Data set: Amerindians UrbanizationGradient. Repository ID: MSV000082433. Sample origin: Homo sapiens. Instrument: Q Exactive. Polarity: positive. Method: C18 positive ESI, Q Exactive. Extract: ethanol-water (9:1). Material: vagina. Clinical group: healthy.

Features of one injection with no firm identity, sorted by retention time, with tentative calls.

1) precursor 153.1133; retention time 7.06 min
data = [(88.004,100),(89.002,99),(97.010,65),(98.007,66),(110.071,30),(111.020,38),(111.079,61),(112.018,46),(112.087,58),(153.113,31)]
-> Best ion formula, uncertain: C7H13N4+. Some main peaks are unassigned, so the spectrum may be mixed.

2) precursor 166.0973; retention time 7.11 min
data = [(81.045,5,"C4H5N2+ (C4H7NO lost)"),(83.061,20,"C4H7N2+ (C4H5NO lost)"),(102.956,6),(107.060,7,"C6H7N2+ (C2H5NO lost)"),(122.071,50,"C6H8N3+ (C2H4O lost)"),(124.087,100,"C6H10N3+ (C2H2O lost)"),(125.082,88),(125.972,7),(148.087,9,"C8H10N3+ (H2O lost)"),(166.098,41,"C8H12N3O+ (precursor)")]
-> Ion C8H12N3O+, likely [M+H]+ of C8H11N3O; structure open. Estimated probability 0.87.
Chance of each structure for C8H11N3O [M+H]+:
  N-[(2-methylpyrimidin-4-yl)methyl]acetamide, CC(=O)NCc1ccnc(C)n1, p=5%
  CC(=O)Cc1cnc(C)nc1N (in silico), p=5%
  Cc1ncc(CCC=O)c(N)n1 (in silico), p=3%
  not listed, p=87%

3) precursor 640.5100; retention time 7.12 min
data = [(81.070,19,"C6H9+"),(111.080,20,"C7H11O+"),(137.096,20,"C9H13O+"),(149.096,100,"C10H13O+"),(153.091,18,"C9H13O2+"),(167.107,92,"C10H15O2+"),(177.091,19,"C11H13O2+"),(195.102,74,"C11H15O3+"),(275.164,46,"C17H23O3+"),(293.175,68,"C17H25O4+")]
-> Best ion formula, uncertain: C37H70NO7+. This ion alone may not settle the call. Estimated probability 0.59.

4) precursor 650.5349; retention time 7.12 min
data = [(153.091,22,"C9H13O2+"),(165.091,25,"C10H13O2+"),(167.107,24,"C10H15O2+"),(183.102,100,"C10H15O3+"),(195.102,49,"C11H15O3+"),(213.112,22,"C11H17O4+"),(259.169,15,"C17H23O2+"),(264.269,30,"C18H34N+"),(277.179,32,"C17H25O3+"),(295.190,34,"C17H27O4+")]
-> Best ion formula, uncertain: C39H72NO6+. This spectrum alone may not be enough to confirm it. Estimated probability 0.63.

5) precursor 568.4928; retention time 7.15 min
data = [(85.065,34,"C5H9O+"),(99.044,100,"C5H7O2+"),(101.060,43,"C5H9O2+"),(113.060,39,"C6H9O2+"),(129.055,17,"C6H9O3+"),(133.101,55),(147.117,17,"C11H15+"),(175.112,62,"C12H15O+"),(193.122,77,"C12H17O2+"),(211.133,78,"C12H19O3+")]
-> The ion is C34H66NO5+. Likely class: Carboxylic acids and derivatives. This scan alone may not settle the call. Estimated probability 0.92.

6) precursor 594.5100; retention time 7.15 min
data = [(99.044,51,"C5H7O2+"),(101.060,22,"C5H9O2+"),(133.101,30),(142.939,23),(175.112,28,"C12H15O+"),(193.122,47,"C12H17O2+"),(211.133,60,"C12H19O3+"),(309.326,37),(310.308,100),(327.337,28)]
-> Best ion formula, uncertain: C36H68NO5+. This scan alone may not settle the call. Estimated probability 0.64.

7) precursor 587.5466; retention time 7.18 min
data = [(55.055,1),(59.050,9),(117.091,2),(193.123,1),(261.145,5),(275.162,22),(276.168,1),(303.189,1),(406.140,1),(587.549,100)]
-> Best ion formula, uncertain: C36H72N2NaO2+. This ion alone may not settle the call.

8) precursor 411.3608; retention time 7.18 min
data = [(69.070,2,"C5H9+"),(71.086,3,"C5H11+"),(81.070,22,"C6H9+"),(87.044,7),(93.070,2,"C7H9+"),(95.086,2,"C7H11+"),(107.049,3,"C7H7O+"),(107.085,2,"C8H11+"),(109.101,2,"C8H13+"),(411.362,100,"C29H47O+ (precursor)")]
-> Ion C29H47O+, likely [M+H]+ of C29H46O; structure open. Likely class: Steroids and steroid derivatives. Estimated probability 0.78.
Chance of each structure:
  Stigmasta-3,5-dien-7-one, CCC(CCC(C)C1CCC2C3C(=O)C=C4C=CCCC4(C)C3CCC12C)C(C)C as [M+H]+, p=32%
  CCC(CCC(C)C1CCC2C3C(=O)C=C4CC(O)CCC4(C)C3CCC12C)C(C)C as [M+H-H2O]+, p=6%
  Stigmasta-4,6-dien-3-one, CCC(CCC(C)C1CCC2C3C=CC4=CC(=O)CCC4(C)C3CCC12C)C(C)C as [M+H]+, p=4%
  not listed, p=58%
